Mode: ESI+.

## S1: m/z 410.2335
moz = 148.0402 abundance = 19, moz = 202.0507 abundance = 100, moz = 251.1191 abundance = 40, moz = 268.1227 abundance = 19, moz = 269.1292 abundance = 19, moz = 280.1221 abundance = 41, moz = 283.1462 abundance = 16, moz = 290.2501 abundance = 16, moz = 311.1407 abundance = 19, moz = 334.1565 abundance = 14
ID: Ion formula probably C25H32NO4+. Elutes at 237 s.

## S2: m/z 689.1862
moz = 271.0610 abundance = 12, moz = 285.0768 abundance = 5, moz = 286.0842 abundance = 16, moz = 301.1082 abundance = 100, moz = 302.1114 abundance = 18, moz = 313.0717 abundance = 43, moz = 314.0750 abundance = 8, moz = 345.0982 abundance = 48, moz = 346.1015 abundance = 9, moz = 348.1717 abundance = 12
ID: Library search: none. Candidate ion formulas, none certain: C31H33N2O16+, score 0.10. Elutes at 243 s.

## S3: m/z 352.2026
moz = 130.0656 abundance = 100 id = C9H8N+, moz = 131.0690 abundance = 10, moz = 166.0589 abundance = 4, moz = 170.0610 abundance = 5 id = C11H8NO+, moz = 198.1288 abundance = 20 id = C14H16N+, moz = 209.0452 abundance = 6, moz = 210.0487 abundance = 16, moz = 211.0498 abundance = 19, moz = 212.0537 abundance = 15, moz = 284.1405 abundance = 7 id = C16H18N3O2+ loss of C5H8
ID: [M+H]+ of C21H25N3O2; a weak lead is Deoxybrevianamide E, C=CC(C)(C)c1[nH]c2ccccc2c1CC1NC(=O)C2CCCN2C1=O or something close to it. Class: Carboxylic acids and derivatives. Estimated probability 0.66. Elutes at 246 s.
Candidates for C21H25N3O2 [M+H]+, with the chance of each: Deoxybrevianamide E, C=CC(C)(C)c1[nH]c2ccccc2c1CC1NC(=O)C2CCCN2C1=O (0.22) | Tryprostatin B, CC(C)=CCc1[nH]c2ccccc2c1CC1N=C(O)C2CCCN2C1=O (0.17) | N-prenyl-cyclo-tryptophyl-proline, CC(C)=CCn1cc(CC2NC(=O)C3CCCN3C2=O)c2ccccc21 (0.10) | not listed (0.51)

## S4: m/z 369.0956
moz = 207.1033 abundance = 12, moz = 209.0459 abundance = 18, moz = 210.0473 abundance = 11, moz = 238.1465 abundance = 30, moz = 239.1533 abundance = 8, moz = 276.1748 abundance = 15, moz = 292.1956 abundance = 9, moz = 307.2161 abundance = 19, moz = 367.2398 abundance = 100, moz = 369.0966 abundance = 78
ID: Ion formula probably C20H17O7+. A better scan would help confirm this. Much of the strong signal is not assigned to this ion. Elutes at 249 s.

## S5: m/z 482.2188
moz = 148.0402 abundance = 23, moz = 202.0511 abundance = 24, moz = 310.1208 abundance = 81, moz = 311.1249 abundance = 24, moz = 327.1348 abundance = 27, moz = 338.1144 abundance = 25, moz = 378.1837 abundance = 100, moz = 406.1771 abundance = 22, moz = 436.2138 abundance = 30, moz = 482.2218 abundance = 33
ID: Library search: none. No formula scored well. Mass differences fit CH2O2 to 436.2138. Elutes at 252 s.

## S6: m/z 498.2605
moz = 188.0712 abundance = 28 id = C11H10NO2+, moz = 309.1248 abundance = 29 id = C18H17N2O3+, moz = 310.1204 abundance = 100 id = C17H16N3O3+, moz = 327.1353 abundance = 37 id = C18H19N2O4+, moz = 338.1145 abundance = 48 id = C18H16N3O4+, moz = 356.1257 abundance = 34 id = C18H18N3O5+, moz = 378.1826 abundance = 48 id = C22H24N3O3+, moz = 394.1785 abundance = 27 id = C22H24N3O4+, moz = 406.1776 abundance = 36 id = C25H26O5+•, moz = 424.1887 abundance = 50 id = C23H26N3O5+ loss of C4H10O
ID: Ion formula probably C27H36N3O6+. Estimated probability 0.55. Elutes at 254 s.
Candidates for C27H35N3O6 [M+H]+, with the chance of each: Neofipiperzine C, COc1ccc2c3c(n(CC=C(C)C)c2c1)C(CC(C)(C)O)N1C(=O)C2CCCN2C(=O)C1(O)C3O (0.10) | not listed (0.90)

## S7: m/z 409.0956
moz = 165.0553 abundance = 100 id = C9H9O3+, moz = 256.0061 abundance = 25, moz = 271.0298 abundance = 29, moz = 283.0607 abundance = 45 id = C16H11O5+, moz = 299.0393 abundance = 36 id = C16H11O4S+, moz = 313.0708 abundance = 49 id = C17H13O6+ loss of C2H8O2S, moz = 327.0331 abundance = 90 id = C17H11O5S+ loss of C2H10O3, moz = 331.0280 abundance = 23 id = C16H11O6S+ loss of C3H10O2, moz = 344.0362 abundance = 36 id = C17H12O6S+•, moz = 359.0597 abundance = 86 id = C18H15O6S+ loss of CH6O2
ID: Ion formula probably C19H21O8S+. Estimated probability 0.55. Elutes at 258 s.
Candidates for C19H20O8S [M+H]+, with the chance of each: COC(=O)c1c(C(=O)c2c(O)cc(C)cc2OC)c(OC)cc(O)c1S(C)=O (0.22) | not listed (0.78)

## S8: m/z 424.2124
moz = 69.0715 abundance = 9, moz = 97.0655 abundance = 10 id = C6H9O+, moz = 107.0868 abundance = 9 id = C8H11+, moz = 123.0423 abundance = 9, moz = 123.0803 abundance = 13, moz = 135.0781 abundance = 10, moz = 148.0395 abundance = 19 id = C8H6NO2+, moz = 169.0783 abundance = 13, moz = 171.0922 abundance = 11, moz = 202.0508 abundance = 100 id = C11H8NO3+
ID: Ion formula probably C25H30NO5+. Estimated probability 0.89. Elutes at 261 s.

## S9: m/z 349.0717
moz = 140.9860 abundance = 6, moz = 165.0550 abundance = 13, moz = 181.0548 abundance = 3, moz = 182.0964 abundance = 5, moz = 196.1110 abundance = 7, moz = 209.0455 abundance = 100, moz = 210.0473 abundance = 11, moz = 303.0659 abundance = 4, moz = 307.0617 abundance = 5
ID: Ion formula C20H13O6+; adduct and structure open. A better scan would help confirm this. Elutes at 261 s.

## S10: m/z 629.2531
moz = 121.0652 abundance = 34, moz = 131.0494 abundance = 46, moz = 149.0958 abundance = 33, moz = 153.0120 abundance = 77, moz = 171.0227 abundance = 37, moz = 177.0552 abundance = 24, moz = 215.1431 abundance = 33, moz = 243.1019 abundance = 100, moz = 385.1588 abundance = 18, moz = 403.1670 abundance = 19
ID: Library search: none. No formula scored well. Low-mass fragments fit 121.0652 C8H9O+. Elutes at 263 s.

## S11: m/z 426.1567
moz = 173.0716 abundance = 36 id = C10H9N2O+, moz = 226.0982 abundance = 100 id = C13H12N3O+, moz = 227.1018 abundance = 17, moz = 251.0937 abundance = 8 id = C14H11N4O+, moz = 267.1246 abundance = 44 id = C15H15N4O+, moz = 268.1278 abundance = 8, moz = 380.1512 abundance = 13 id = C23H18N5O+ loss of CH2O2, moz = 408.1472 abundance = 31 id = C24H18N5O2+ loss of H2O, moz = 409.1502 abundance = 8, moz = 426.1573 abundance = 58 id = C24H20N5O3+ precursor
ID: Ion C24H20N5O3+, likely [M+H]+ of C24H19N5O3; structure open. Estimated probability 0.82. Elutes at 264 s.
Candidates for C24H19N5O3 [M+H]+, with the chance of each: CNC(=O)c1cc(Oc2ccc(NC(=O)c3cc(-c4ccccc4)ncn3)cc2)ccn1 (0.14) | not listed (0.86)

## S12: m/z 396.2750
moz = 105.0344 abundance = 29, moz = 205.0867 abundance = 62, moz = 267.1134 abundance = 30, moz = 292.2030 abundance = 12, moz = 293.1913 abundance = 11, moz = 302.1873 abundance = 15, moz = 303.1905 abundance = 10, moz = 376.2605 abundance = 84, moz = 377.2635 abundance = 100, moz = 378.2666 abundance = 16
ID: Ion formula probably C22H38NO5+. Much of the strong signal is not assigned to this ion. Elutes at 265 s.

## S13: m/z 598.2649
moz = 148.0398 abundance = 22 id = C8H6NO2+, moz = 202.0508 abundance = 23 id = C11H8NO3+, moz = 239.1447 abundance = 6 id = C17H19O+, moz = 265.1230 abundance = 12 id = C18H17O2+, moz = 283.1343 abundance = 6 id = C18H19O3+, moz = 318.1160 abundance = 8, moz = 344.1284 abundance = 5 id = C22H18NO3+, moz = 386.1743 abundance = 9 id = C22H26O6+•, moz = 389.1911 abundance = 6 id = C29H25O+, moz = 598.2666 abundance = 100 id = C32H40NO10+ precursor
ID: [M+H]+ of C32H39NO10; a weak lead is Pyripyropene C, CCC(=O)OC1CC2C(C)(COC(C)=O)C(OC(C)=O)CCC2(C)C2C(O)c3c(cc(-c4cccnc4)oc3=O)OC12C or something close to it. Class: Steroids and steroid derivatives. Estimated probability 0.52. Elutes at 270 s.
Candidates for C32H39NO10 [M+H]+, with the chance of each: Pyripyropene B, CCC(=O)OCC1(C)C(OC(C)=O)CCC2(C)C1CC(OC(C)=O)C1(C)Oc3cc(-c4cccnc4)oc(=O)c3C(O)C21 (0.14) | Pyripyropene D, CCC(=O)OC1CCC2(C)C(CC(OC(C)=O)C3(C)Oc4cc(-c5cccnc5)oc(=O)c4C(O)C23)C1(C)COC(C)=O (0.11) | Pyripyropene C, CCC(=O)OC1CC2C(C)(COC(C)=O)C(OC(C)=O)CCC2(C)C2C(O)c3c(cc(-c4cccnc4)oc3=O)OC12C (0.09) | not listed (0.66)

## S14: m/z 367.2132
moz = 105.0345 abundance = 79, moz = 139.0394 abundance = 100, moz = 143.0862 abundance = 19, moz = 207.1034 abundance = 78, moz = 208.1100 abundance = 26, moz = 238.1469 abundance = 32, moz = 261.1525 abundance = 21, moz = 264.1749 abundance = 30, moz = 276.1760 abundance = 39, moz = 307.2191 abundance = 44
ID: Ion formula C20H31O6+; adduct and structure open. Another ion of the same compound would help confirm this. Elutes at 270 s.

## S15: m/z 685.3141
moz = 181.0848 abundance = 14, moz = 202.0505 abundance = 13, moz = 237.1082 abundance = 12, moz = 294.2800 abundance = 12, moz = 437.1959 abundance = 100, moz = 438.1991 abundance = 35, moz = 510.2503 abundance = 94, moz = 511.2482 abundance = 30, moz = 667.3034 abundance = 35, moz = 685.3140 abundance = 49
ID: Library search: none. No formula scored well. Mass differences fit H2O to 667.3034. Elutes at 272 s.

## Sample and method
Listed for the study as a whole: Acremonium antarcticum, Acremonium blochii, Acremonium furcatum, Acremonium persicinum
Mass spectrometer: impact HD
Preparation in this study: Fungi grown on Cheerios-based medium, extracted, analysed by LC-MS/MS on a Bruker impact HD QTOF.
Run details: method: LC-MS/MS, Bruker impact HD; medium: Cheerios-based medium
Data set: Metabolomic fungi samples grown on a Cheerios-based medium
